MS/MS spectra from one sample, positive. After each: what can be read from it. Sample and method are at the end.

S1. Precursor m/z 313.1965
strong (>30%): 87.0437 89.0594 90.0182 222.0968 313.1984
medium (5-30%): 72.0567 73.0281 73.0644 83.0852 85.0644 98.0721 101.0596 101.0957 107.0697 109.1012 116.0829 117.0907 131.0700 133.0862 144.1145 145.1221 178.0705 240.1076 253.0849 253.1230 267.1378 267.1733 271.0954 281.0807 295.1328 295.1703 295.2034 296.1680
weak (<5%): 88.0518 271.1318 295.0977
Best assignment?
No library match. No confident formula. Fragments with one fitting formula: 145.1221 C8H17O2+, 131.0700 C6H11O3+, 107.0697 C4H11O3+, 101.0957 C6H13O+, 89.0594 C4H9O2+, 87.0437 C4H7O2+, 85.0644 C5H9O+, 73.0281 C3H5O2+. Possible markers: 89.0594 (polyethylene glycol unit). tR 7.8 min.

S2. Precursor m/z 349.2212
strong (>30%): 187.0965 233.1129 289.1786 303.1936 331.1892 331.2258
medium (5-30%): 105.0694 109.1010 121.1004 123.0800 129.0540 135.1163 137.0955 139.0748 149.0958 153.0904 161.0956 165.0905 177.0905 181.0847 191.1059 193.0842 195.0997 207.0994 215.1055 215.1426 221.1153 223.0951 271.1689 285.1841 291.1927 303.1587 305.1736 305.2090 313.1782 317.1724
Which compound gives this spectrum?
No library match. No confident formula. Fragments with one fitting formula: 149.0958 C10H13O+, 137.0955 C9H13O+, 135.1163 C10H15+, 129.0540 C6H9O3+, 123.0800 C8H11O+, 121.1004 C9H13+, 109.1010 C8H13+, 105.0694 C8H9+. tR 8.2 min.

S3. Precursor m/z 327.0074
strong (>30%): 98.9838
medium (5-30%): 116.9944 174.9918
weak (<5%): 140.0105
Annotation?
Tentative composition C9H19Cl3O4P+. (p = 0.88). tR 8.2 min.
Possible structures for C9H18Cl3O4P [M+H]+ (probability): Tris(1-chloro-2-propyl)phosphate, CC(CCl)OP(=O)(OC(C)CCl)OC(C)CCl 0.30 | Tris(2-chloropropyl) phosphate, CC(Cl)COP(=O)(OCC(C)Cl)OCC(C)Cl 0.04 | none of these 0.66

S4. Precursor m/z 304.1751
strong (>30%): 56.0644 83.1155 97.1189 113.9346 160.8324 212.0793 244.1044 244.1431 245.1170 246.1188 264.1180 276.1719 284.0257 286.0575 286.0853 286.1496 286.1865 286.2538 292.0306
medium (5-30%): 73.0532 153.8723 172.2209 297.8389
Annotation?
Tentative composition C14H26NO6+. A better scan would help confirm this. tR 7.6 min.

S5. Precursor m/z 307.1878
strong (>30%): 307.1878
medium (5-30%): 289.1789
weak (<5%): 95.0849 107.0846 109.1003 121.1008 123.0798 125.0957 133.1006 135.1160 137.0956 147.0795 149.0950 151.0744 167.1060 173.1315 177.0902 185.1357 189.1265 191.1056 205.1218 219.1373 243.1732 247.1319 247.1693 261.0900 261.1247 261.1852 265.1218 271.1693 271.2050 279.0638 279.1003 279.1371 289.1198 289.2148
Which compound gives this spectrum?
Composition C16H28NaO4+; not identified further. A better scan would help confirm this. tR 8.1 min.

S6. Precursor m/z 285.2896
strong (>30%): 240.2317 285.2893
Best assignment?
Tentatively N-[3-(Dimethylamino)propyl]dodecanamide, CCCCCCCCCCCC(=O)NCCCN(C)C or a related isomer (C17H36N2O, [M+H]+). (p = 0.51). tR 7.5 min.
Possible structures for C17H36N2O [M+H]+ (probability): N-[3-(Dimethylamino)propyl]dodecanamide, CCCCCCCCCCCC(=O)NCCCN(C)C 0.51 | N-[2-(dimethylamino)ethyl]tridecanamide, CCCCCCCCCCCCC(=O)NCCN(C)C 0.10 | none of these 0.39

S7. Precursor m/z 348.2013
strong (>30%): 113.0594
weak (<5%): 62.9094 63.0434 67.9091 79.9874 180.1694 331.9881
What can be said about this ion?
Tentative composition C16H30NO7+. (p = 0.74). tR 7.6 min.

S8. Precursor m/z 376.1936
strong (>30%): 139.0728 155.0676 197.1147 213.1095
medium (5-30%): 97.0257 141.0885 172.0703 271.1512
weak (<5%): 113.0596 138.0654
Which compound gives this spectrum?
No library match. Formula candidates: C15H31NNaO8+ 0.43. tR 7.6 min.

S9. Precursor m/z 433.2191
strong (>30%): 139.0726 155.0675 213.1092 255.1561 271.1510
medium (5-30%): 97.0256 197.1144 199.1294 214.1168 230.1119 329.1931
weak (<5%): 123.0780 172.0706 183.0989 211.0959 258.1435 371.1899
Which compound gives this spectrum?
Tentative composition C22H34NaO7+. (p = 0.76). tR 8.2 min.

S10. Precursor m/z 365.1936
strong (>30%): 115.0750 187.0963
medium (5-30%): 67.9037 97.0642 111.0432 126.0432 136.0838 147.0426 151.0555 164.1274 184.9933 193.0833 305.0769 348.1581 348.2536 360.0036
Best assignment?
Tentative composition C18H30NaO6+. A better scan would help confirm this. (p = 0.81). tR 8.2 min.

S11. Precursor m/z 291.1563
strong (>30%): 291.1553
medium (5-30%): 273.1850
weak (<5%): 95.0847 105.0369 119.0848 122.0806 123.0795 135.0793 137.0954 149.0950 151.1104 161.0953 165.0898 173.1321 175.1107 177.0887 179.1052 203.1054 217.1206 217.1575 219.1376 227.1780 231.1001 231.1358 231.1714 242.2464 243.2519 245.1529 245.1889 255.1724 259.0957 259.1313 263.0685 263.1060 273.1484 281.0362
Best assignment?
Tentative composition C15H24NaO4+. This ion alone may not settle the call. tR 7.6 min.

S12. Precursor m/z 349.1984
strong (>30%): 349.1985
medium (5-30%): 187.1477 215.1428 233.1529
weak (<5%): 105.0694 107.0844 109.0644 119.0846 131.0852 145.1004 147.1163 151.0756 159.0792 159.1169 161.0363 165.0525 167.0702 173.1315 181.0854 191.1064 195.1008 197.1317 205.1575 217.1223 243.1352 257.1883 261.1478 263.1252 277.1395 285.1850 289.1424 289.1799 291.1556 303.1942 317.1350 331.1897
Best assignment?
Tentative composition C20H29O5+. (p = 0.77). tR 7.5 min.

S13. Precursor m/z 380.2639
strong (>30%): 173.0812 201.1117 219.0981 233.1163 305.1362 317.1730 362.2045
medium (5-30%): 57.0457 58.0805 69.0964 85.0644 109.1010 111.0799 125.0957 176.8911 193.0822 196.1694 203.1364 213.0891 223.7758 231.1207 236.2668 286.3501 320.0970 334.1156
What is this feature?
Composition C18H38NO7+; not identified further. A better scan would help confirm this. tR 7.7 min.

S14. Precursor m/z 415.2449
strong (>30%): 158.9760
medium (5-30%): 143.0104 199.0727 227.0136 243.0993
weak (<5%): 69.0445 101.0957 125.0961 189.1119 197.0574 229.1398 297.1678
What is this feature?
Composition C18H40O8P+; not identified further. A better scan would help confirm this. tR 8.1 min.

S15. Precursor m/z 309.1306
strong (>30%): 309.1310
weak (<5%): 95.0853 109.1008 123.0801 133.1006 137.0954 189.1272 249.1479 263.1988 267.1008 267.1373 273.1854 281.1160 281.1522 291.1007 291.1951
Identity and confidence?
Tentative composition C14H22NaO6+. This ion alone may not settle the call. tR 7.6 min.

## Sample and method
Source given for the study: environmental samples
Acquired on: LTQ Orbitrap Elite
This injection: material: sea spray aerosol on filter
Title: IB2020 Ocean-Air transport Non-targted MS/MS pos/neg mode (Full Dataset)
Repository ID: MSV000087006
